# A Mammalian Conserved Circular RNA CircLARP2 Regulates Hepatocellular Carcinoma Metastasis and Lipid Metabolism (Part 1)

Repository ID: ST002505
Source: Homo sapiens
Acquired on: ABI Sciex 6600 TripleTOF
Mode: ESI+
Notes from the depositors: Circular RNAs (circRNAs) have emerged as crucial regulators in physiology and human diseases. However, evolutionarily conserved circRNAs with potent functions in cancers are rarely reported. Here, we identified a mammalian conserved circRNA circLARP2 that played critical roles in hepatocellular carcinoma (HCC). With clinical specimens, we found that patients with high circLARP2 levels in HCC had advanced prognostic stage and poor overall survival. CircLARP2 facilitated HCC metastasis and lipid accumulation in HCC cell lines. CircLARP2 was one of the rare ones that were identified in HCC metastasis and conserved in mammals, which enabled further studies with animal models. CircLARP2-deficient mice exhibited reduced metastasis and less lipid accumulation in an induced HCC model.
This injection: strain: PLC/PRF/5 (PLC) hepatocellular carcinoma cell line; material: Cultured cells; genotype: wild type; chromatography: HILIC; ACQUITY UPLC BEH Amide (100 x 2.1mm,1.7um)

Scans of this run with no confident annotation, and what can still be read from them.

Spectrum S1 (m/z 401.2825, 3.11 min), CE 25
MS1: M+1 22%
83.0858	3	C6H11+
90.9768	3
112.0397	7	C5H6NO2+
130.0497	12	C5H8NO3+
162.0209	7
163.0271	3
240.2680	21	C16H34N+
255.2131	7
281.2290	5	C18H33S+
298.2599	31
298.2735	31	C18H36NO2+
345.2431	4
384.2556	22	C21H38NO3S+ (NH3 lost)
401.2837	100	C21H41N2O3S+ precursor
Assignment: C21H41N2O3S+; most likely C21H40N2O3S as [M+H]+. No structure assigned.
Structure candidates for C21H40N2O3S [M+H]+, most likely first: CCCCCCCCCCCCCCCC1NC(C(=O)NCC(=O)O)CS1 (in silico) (21%); something else (79%)

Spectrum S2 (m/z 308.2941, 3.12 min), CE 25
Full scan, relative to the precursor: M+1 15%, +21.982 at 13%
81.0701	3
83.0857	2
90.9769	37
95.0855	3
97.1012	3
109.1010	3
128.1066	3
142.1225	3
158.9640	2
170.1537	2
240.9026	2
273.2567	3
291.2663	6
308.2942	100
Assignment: Tentative composition C20H38NO+.

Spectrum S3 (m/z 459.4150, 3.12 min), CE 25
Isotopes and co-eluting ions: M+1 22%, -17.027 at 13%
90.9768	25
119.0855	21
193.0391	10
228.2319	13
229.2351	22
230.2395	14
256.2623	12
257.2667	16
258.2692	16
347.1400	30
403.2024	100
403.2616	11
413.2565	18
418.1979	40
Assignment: Fragments with one fitting formula: 119.0855 C9H11+.

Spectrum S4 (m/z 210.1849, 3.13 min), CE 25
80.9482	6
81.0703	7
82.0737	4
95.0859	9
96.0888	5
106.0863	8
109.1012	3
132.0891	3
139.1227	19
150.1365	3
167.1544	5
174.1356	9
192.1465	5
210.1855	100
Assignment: Tentative composition C13H24NO+. The spectrum may be mixed.

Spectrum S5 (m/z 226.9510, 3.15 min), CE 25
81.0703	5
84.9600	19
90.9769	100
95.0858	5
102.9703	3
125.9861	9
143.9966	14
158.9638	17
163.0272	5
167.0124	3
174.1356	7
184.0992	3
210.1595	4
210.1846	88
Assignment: Reads as inorganic or metal-containing ion. This scan alone may not settle the call. The spectrum may be mixed.

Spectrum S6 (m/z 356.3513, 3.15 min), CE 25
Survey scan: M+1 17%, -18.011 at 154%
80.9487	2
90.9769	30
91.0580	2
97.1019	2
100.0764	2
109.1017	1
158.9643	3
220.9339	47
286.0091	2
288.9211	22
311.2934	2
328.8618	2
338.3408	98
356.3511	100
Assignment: Tentative composition C22H46NO2+.

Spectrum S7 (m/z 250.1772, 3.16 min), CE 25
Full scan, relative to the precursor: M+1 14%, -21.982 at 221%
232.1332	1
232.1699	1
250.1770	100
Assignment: Ion formula C13H25NNaO2+; adduct and structure open. This ion alone may not settle the call.

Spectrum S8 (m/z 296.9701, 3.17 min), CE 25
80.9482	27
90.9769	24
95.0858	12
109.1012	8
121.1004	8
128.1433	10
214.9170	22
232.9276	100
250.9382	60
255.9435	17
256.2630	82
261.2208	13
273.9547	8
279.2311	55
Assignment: Fragments with one fitting formula: 95.0858 C7H11+. The spectrum may be mixed.

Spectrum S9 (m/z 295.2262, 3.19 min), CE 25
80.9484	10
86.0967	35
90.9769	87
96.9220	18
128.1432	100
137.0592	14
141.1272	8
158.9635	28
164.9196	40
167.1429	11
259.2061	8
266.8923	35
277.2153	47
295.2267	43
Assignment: Fragments with one fitting formula: 167.1429 C11H19O+, 141.1272 C9H17O+, 128.1432 C8H18N+, 86.0967 C5H12N+. Possible markers: 86.0967 (leucine or isoleucine immonium). The spectrum may be mixed.

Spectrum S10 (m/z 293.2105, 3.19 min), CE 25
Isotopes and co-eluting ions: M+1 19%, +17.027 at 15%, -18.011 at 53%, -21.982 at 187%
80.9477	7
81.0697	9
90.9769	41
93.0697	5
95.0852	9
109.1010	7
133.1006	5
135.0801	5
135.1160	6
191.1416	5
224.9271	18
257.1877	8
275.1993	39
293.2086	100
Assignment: Fragments with one fitting formula: 135.0801 C9H11O+, 109.1010 C8H13+, 95.0852 C7H11+, 93.0697 C7H9+, 81.0697 C6H9+.

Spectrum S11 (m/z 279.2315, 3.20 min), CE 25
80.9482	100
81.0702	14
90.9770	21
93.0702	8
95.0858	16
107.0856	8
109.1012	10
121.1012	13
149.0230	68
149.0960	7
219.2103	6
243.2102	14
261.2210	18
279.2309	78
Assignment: Ion formula C18H31O2+; adduct and structure open. The spectrum may be mixed.

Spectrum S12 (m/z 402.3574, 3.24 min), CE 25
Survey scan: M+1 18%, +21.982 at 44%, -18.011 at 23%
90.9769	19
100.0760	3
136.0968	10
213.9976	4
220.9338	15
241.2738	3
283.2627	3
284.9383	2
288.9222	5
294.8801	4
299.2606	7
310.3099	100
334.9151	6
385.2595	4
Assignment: Candidate ion formulas, none certain: C23H48NO4+ (39% of fragment height). Assuming C23H48NO4+: peaks explained: 310.3099 C20H40NO+, 136.0968 C5H14NO3+.

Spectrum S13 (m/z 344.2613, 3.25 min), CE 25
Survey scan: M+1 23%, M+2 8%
81.0702	6	C6H9+
83.0860	7	C6H11+
87.0265	4	C4H7S+
89.0599	4
95.0857	8	C7H11+
97.1013	5	C7H13+
109.1011	6	C8H13+
133.0858	4
170.9570	3
240.2679	24	C16H34N+
255.2137	5	C16H31S+ (C3H7NO2 lost)
298.2560	16	C18H36NS+ (CH2O2 lost)
327.2360	12	C19H35O2S+ (NH3 lost)
344.2608	100	C19H38NO2S+ precursor
Assignment: C19H38NO2S+; most likely C19H37NO2S as [M+H]+. No structure assigned.
Structure candidates for C19H37NO2S [M+H]+, most likely first: CCCCCCCCCCCCCCCC1NC(C(=O)O)CS1 (in silico) (22%); something else (78%)

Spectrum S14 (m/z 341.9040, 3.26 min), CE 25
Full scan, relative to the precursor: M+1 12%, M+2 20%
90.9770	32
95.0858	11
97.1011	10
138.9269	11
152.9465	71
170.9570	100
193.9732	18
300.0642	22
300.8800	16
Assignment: Reads as inorganic or metal-containing ion.

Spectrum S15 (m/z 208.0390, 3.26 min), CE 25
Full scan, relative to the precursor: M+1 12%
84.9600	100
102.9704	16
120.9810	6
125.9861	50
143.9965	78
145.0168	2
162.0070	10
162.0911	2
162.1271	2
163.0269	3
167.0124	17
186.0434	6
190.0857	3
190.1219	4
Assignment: Reads as calcium adduct ion (CaC7H10N3O2+).

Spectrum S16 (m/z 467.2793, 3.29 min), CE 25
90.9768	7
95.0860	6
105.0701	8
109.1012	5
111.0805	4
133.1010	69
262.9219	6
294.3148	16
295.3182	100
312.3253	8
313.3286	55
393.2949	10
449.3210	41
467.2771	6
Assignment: Fragments with one fitting formula: 133.1010 C10H13+, 109.1012 C8H13+, 105.0701 C8H9+, 95.0860 C7H11+. The spectrum may be mixed.

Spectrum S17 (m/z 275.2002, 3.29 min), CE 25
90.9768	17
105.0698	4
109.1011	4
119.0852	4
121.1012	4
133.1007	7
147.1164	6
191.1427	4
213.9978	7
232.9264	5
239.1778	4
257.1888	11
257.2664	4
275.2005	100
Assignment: Ion formula C18H27O2+; adduct and structure open. The spectrum may be mixed.

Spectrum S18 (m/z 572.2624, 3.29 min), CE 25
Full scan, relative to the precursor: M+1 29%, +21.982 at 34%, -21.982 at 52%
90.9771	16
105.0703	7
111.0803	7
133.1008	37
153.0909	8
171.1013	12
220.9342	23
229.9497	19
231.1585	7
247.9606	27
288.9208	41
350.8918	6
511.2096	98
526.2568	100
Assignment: Fragments with one fitting formula: 171.1013 C9H15O3+, 133.1008 C10H13+, 111.0803 C7H11O+, 105.0703 C8H9+.

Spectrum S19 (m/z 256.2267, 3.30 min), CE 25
81.0700	24	C6H9+
83.0858	21	C6H11+
88.0760	37
95.0857	26	C7H11+
97.1015	29	C7H13+
102.0916	26
111.1167	19	C8H15+
121.1016	21	C9H13+
203.1795	36	C15H23+ (2 H2O + NH3 lost)
204.9332	17
214.9175	17
221.1887	26
232.9278	100
250.9382	64
Assignment: Ion formula C15H30NO2+; adduct and structure open. The spectrum may be mixed.

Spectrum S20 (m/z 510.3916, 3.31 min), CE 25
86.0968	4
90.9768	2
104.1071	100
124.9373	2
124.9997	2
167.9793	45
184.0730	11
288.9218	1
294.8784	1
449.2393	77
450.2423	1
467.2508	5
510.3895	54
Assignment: Tentatively the lipid LPC O-18:0 (C26H56NO6P, [M+H]+). The spectrum may be mixed.

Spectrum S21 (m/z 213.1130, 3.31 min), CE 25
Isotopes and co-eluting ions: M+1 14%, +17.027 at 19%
82.9454	2
83.0858	1
85.0649	2
88.0760	9
111.0802	1
149.1324	2
153.0902	1
177.0907	4
177.1274	2
195.1015	2
195.1369	3
196.0865	10	C12H10N3+ (NH3 lost)
197.0943	38	C12H11N3+•
213.1126	100	C12H13N4+ precursor
Assignment: C12H13N4+; most likely C12H12N4 as [M+H]+. No structure assigned.
Structure candidates for C12H12N4 [M+H]+, most likely first: carbazole-3,6,9-triamine, Nc1ccc2c(c1)c1cc(N)ccc1n2N (13%); carbazole-2,7,9-triamine, Nc1ccc2c3ccc(N)cc3n(N)c2c1 (10%); 5,10-dihydrophenazine-2,8-diamine, Nc1ccc2c(c1)Nc1cc(N)ccc1N2 (5%); biphenylene-2,3,6,7-tetramine, Nc1cc2c(cc1N)-c1cc(N)c(N)cc1-2 (5%); something else (67%)

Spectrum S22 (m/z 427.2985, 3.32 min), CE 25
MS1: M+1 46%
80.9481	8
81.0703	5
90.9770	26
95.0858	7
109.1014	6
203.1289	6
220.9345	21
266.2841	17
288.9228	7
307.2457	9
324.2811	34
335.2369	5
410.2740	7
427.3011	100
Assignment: Losses from the precursor: NH3 to 410.2740. Fragments with one fitting formula: 109.1014 C8H13+, 95.0858 C7H11+, 81.0703 C6H9+.

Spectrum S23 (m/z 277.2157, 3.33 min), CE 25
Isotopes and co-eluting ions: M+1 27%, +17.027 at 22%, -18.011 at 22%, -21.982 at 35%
81.0698	7	C6H9+
90.9769	13
93.0699	6	C7H9+
95.0852	7	C7H11+
107.0851	6	C8H11+
119.0850	6	C9H11+
121.1007	8	C9H13+
135.1165	9	C10H15+
137.0593	10	C8H9O2+
149.1318	8	C11H17+
217.1946	7	C16H25+ (C2H4O2 lost)
241.1934	7
259.2046	12
277.2151	100	C18H29O2+ precursor
Assignment: Ion formula C18H29O2+; adduct and structure open.

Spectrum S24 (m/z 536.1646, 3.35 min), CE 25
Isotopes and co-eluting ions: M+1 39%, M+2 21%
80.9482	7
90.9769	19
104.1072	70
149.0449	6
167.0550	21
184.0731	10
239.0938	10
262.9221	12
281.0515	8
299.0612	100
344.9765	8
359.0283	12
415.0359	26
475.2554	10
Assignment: Reads as siloxane background ion.

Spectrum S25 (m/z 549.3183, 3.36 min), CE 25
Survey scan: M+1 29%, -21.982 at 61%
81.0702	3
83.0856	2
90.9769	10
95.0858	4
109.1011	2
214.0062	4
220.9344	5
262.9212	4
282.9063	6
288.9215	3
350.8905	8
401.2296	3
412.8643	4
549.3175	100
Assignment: Tentative composition C32H46NaO6+. This ion alone may not settle the call.

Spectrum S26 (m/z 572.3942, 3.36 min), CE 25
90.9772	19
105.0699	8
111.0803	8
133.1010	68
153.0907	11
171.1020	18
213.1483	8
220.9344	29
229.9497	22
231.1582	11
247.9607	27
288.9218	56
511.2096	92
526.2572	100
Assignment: Fragments with one fitting formula: 171.1020 C9H15O3+, 133.1010 C10H13+, 111.0803 C7H11O+, 105.0699 C8H9+. The spectrum may be mixed.

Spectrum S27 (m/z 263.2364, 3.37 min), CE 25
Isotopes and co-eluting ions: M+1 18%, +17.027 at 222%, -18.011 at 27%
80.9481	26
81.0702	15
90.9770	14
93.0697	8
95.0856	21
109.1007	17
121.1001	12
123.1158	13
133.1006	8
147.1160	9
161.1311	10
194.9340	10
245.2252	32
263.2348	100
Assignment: Fragments with one fitting formula: 109.1007 C8H13+, 95.0856 C7H11+, 93.0697 C7H9+, 81.0702 C6H9+.

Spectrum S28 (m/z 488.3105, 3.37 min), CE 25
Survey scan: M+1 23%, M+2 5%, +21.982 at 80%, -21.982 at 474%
80.9482	1
90.9770	5
102.1280	2
120.9661	1
145.9975	3
176.9921	16	C3H7NaO5P+
195.0020	4
220.9343	1
313.2731	1
365.3018	1
427.2572	7	C21H41NaO5P+ (C2H7NO lost)
445.2681	100	C21H43NaO6P+ (C2H5N lost)
453.3562	2
488.3100	24	C23H48NNaO6P+ precursor
Assignment: Likely the lipid LPE O-18:1 (C23H48NO6P, [M+Na]+).

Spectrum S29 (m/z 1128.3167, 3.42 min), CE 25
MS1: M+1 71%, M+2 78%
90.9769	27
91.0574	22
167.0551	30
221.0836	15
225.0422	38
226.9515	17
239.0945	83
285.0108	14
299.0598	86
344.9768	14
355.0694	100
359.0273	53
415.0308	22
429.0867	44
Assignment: Reads as siloxane background ion.
